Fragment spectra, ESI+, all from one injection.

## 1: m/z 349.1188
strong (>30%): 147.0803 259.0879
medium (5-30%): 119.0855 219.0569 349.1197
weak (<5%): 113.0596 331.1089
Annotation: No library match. Ranked ion formulas (unconfirmed): C19H22ClO4+ (100% of fragment height). Small ions: 119.0855 C9H11+. Retention 354 s.

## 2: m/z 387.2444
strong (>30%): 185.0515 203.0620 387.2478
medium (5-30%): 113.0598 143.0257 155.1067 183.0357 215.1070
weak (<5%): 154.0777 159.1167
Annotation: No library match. Ranked ion formulas (unconfirmed): C24H36O2P+ (94% of fragment height). Small ions: 155.1067 C9H15O2+, 113.0598 C6H9O2+. Retention 352 s.

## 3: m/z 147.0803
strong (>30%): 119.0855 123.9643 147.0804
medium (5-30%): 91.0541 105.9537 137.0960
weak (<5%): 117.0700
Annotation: Composition C10H11O+; not identified further. Retention 426 s.

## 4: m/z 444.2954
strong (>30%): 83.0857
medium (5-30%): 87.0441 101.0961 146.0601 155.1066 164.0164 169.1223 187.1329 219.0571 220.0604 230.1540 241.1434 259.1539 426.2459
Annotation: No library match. Ranked ion formulas (unconfirmed): C23H42NO7+ (84% of fragment height). The first would be C23H38O7 as [M+NH4]+. Assuming C23H42NO7+: fragments: 259.1539 C13H23O5+, 241.1434 C13H21O4+, 230.1540 C15H20NO+, 220.0604 C11H10NO4+, 187.1329 C10H19O3+, 169.1223 C10H17O2+, 155.1066 C9H15O2+, 101.0961 C6H13O+, 87.0441 C4H7O2+, 83.0857 C6H11+. Retention 360 s.

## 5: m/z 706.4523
strong (>30%): 137.0961 [C9H13O+] 143.0703 [C7H11O3+] 163.1118 [C11H15O+] 219.1745 [C15H23O+]
medium (5-30%): 83.0857 [C6H11+] 87.0440 [C4H7O2+] 109.1012 [C8H13+] 155.1072 [C9H15O2+] 161.0964 [C11H13O+] 173.0961 [C12H13O+] 181.1223 [C11H17O2+] 184.0734 [C9H12O4+•] 195.1379 [C12H19O2+] 223.1330 [C13H19O3+]
Annotation: Tentative composition C39H64NO10+. Retention 414 s.

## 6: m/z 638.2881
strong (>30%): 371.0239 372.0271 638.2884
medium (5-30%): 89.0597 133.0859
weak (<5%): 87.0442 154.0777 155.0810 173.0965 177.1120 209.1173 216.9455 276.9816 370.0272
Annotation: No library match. No confident formula. Small ions: 133.0859 C6H13O3+, 89.0597 C4H9O2+. Retention 429 s.

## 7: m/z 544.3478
strong (>30%): 127.0752 [C7H11O2+] 173.0807 [C8H13O4+] 255.1587 [C14H23O4+] 341.1957 [C18H29O6+]
medium (5-30%): 81.0699 [C6H9+] 83.0856 [C6H11+] 87.0440 [C4H7O2+] 99.0803 [C6H11O+] 109.0647 [C7H9O+] 137.0595 [C8H9O2+] 155.0701 [C8H11O3+]
weak (<5%): 99.0439 [C5H7O2+] 237.1483 323.1848 [C18H27O5+]
Annotation: Tentative composition C28H50NO9+. Retention 358 s.

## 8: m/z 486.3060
strong (>30%): 83.0857 [C6H11+] 87.0441 [C4H7O2+] 169.1224 [C10H17O2+]
medium (5-30%): 155.1067 [C9H15O2+] 283.1538 [C15H23O5+]
weak (<5%): 447.3464
Annotation: Tentative composition C25H44NO8+. Retention 368 s.

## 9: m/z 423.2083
strong (>30%): 311.0826 [C18H16O3P+] 367.1458 [C22H24O3P+ (C4H8 lost)] 423.2082 [precursor]
medium (5-30%): 219.0570
weak (<5%): 201.0460 251.0466
Annotation: [M+H]+ of C26H31O3P; a weak lead is 2,6-ditert-butyl-4-diphenylphosphoryloxyphenol, CC(C)(C)c1cc(OP(=O)(c2ccccc2)c2ccccc2)cc(C(C)(C)C)c1O or something close to it. Likely class: Benzene and substituted derivatives. Retention 338 s.
Ranked candidates for C26H31O3P [M+H]+: 2,6-ditert-butyl-4-diphenylphosphoryloxyphenol, CC(C)(C)c1cc(OP(=O)(c2ccccc2)c2ccccc2)cc(C(C)(C)C)c1O: 37%; other: 63%

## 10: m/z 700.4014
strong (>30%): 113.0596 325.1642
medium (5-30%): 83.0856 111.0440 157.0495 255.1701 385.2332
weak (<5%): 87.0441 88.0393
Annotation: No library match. Ranked ion formulas (unconfirmed): C34H58N3O12+ (100% of fragment height). Small ions: 157.0495 C7H9O4+, 113.0596 C6H9O2+, 111.0440 C6H7O2+, 83.0856 C6H11+. Retention 339 s.

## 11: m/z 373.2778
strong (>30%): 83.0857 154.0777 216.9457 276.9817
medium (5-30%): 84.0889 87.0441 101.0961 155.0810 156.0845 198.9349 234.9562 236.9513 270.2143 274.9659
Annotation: Tentative composition C20H38NO5+. What was isolated is the M+1 isotope of that ion. Retention 371 s.

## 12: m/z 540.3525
strong (>30%): 83.0856 [C6H11+] 123.0804 [C8H11O+] 137.0597 [C8H9O2+] 151.0754 [C9H11O2+] 163.1117 [C11H15O+] 187.0965 [C9H15O4+] 191.1066 [C12H15O2+] 209.1172 [C12H17O3+] 237.1119 [C13H17O4+] 323.1852 [C18H27O5+] 337.2004 [C19H29O5+]
medium (5-30%): 87.0441 [C4H7O2+] 127.0753 [C7H11O2+] 169.0860 [C9H13O3+]
Annotation: Tentative composition C29H50NO8+. Retention 394 s.

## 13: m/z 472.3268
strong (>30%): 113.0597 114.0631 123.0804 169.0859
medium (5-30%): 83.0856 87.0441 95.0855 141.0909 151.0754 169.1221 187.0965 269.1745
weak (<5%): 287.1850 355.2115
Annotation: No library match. Ranked ion formulas (unconfirmed): C25H46NO7+ (86% of fragment height). The first would be C25H42O7 as [M+NH4]+. Assuming C25H46NO7+: peaks explained: 355.2115 C19H31O6+, 269.1745 C15H25O4+, 187.0965 C9H15O4+, 169.1221 C10H17O2+, 169.0859 C9H13O3+, 151.0754 C9H11O2+, 141.0909 C8H13O2+, 123.0804 C8H11O+, 113.0597 C6H9O2+, 95.0855 C7H11+, 87.0441 C4H7O2+, 83.0856 C6H11+. Retention 336 s.

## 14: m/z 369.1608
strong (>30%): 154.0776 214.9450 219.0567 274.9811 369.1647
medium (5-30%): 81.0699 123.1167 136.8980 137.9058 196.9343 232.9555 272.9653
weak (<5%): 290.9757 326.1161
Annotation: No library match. No confident formula. Small ions: 123.1167 C9H15+, 81.0699 C6H9+. Retention 335 s.

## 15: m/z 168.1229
strong (>30%): 84.9598 89.0597 [C4H9O2+ (C2H9NO2 lost)] 151.0965 [C6H15O4+ (NH3 lost)]
medium (5-30%): 85.9631 102.9702 107.0701 [C4H11O3+ (C2H7NO lost)] 120.9808 133.0859 [C6H13O3+ (H2O + NH3 lost)] 144.9651
weak (<5%): 103.9735 121.9845 126.9552 143.9972 145.0006
Annotation: [M+NH4]+ of C6H14O4; a weak lead is Triethylene glycol, OCCOCCOCCO or something close to it. Likely class: Organooxygen compounds. Retention 600 s.
Ranked candidates for C6H14O4 [M+NH4]+: Triethylene glycol, OCCOCCOCCO: 48%; other: 52%

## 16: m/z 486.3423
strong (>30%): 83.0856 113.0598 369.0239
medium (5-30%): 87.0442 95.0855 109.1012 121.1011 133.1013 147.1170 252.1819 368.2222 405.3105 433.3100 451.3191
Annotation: Tentative composition C26H48NO7+. Retention 378 s.

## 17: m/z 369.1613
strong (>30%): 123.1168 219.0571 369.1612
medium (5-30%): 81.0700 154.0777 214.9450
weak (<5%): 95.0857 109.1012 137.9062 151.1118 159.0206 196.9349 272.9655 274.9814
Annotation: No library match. Ranked ion formulas (unconfirmed): C23H26ClO2+ (74% of fragment height). Assuming C23H26ClO2+: fragment formulas: 219.0571 C13H12ClO+, 159.0206 C7H8ClO2+, 123.1168 C9H15+, 81.0700 C6H9+. Retention 600 s.

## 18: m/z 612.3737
strong (>30%): 83.0856 [C6H11+] 87.0441 [C4H7O2+] 149.0961 [C10H13O+] 169.1222 [C10H17O2+] 177.0909 [C11H13O2+] 195.1014 [C11H15O3+] 223.0965 [C12H15O4+]
medium (5-30%): 111.0440 [C6H7O2+] 121.1011 [C9H13+] 167.1066 [C10H15O2+] 213.1121 [C11H17O4+] 241.1069 [C12H17O5+] 323.1850 [C18H27O5+] 409.2218 [C22H33O7+]
Annotation: Tentative composition C32H54NO10+. Retention 365 s.

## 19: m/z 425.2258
strong (>30%): 339.1892 [C15H28N2NaO5+ (C4H6O2 lost)] 425.2256 [precursor]
medium (5-30%): 113.0596 [C6H9O2+] 337.2086 [C16H30N2NaO4+ (C3H4O3 lost)]
weak (<5%): 255.1696 277.1516 317.2075 381.2363 [C18H34N2NaO5+ (CO2 lost)]
Annotation: C19H34N2NaO7+; most likely C19H34N2O7 as [M+Na]+. No structure assigned. Likely class: Carboxylic acids and derivatives. Retention 600 s.
Ranked candidates for C19H34N2O7 [M+Na]+: C=C(C)C(=O)OCCOC(=O)NCC(C)(C)CC(C)CCNC(=O)OCCO: 11%; C=C(C)C(=O)OCCOC(=O)NCCC(C)CC(C)(C)CNC(=O)OCCO: 9%; C=C(C)C(=O)OCCOC(=O)NCC(C)CC(C)(C)CCNC(=O)OCCO (in silico): 7%; C=C(C)C(=O)OCCOC(=O)NCCC(C)(C)CC(C)CNC(=O)OCCO (in silico): 6%; other: 67%

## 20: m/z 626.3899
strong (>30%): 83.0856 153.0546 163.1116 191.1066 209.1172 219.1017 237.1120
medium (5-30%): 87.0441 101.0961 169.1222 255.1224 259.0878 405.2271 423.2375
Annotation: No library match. Ranked ion formulas (unconfirmed): C33H56NO10+ (93% of fragment height); C34H60NO5S2+ (97% of fragment height). The first would be C33H52O10 as [M+NH4]+. Assuming C33H56NO10+: fragments: 423.2375 C23H35O7+, 405.2271 C23H33O6+, 255.1224 C13H19O5+, 237.1120 C13H17O4+, 219.1017 C13H15O3+, 209.1172 C12H17O3+, 191.1066 C12H15O2+, 169.1222 C10H17O2+, 163.1116 C11H15O+, 153.0546 C8H9O3+, 101.0961 C6H13O+, 87.0441 C4H7O2+, 83.0856 C6H11+. Retention 380 s.

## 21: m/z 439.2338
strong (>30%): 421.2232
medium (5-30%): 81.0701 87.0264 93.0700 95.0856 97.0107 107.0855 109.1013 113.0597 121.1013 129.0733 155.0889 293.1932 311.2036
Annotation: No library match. No confident formula. Mass differences fit H2O to 421.2232. Small ions: 121.1013 C9H13+, 113.0597 C6H9O2+, 109.1013 C8H13+, 107.0855 C8H11+, 95.0856 C7H11+, 93.0700 C7H9+, 81.0701 C6H9+. Retention 333 s.

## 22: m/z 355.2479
strong (>30%): 83.0857 [C6H11+] 87.0441 [C4H7O2+]
medium (5-30%): 101.0961 [C6H13O+]
weak (<5%): 169.1224 [C10H17O2+] 183.1745 187.1330
Annotation: Tentatively C=C(C)C(=O)OCCCCCCOCCCCCCOC(=O)C(=C)C (C20H34O5, [M+H]+). Retention 371 s.
Ranked candidates for C20H34O5 [M+H]+: C=C(C)C(=O)OCCCCCCOCCCCCCOC(=O)C(=C)C: 62%; C=C(C)C(=O)OCCC(C)CCOCCC(C)CCOC(=O)C(=C)C: 11%; other: 27%

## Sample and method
Sample origin: Homo sapiens
Acquired on: Q Exactive
Method: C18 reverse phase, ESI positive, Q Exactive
Clinical group: no disease reported
Material: tooth powder
Extract: methanol-water (1:1)
Data set: phase2 1000 teeth
MassIVE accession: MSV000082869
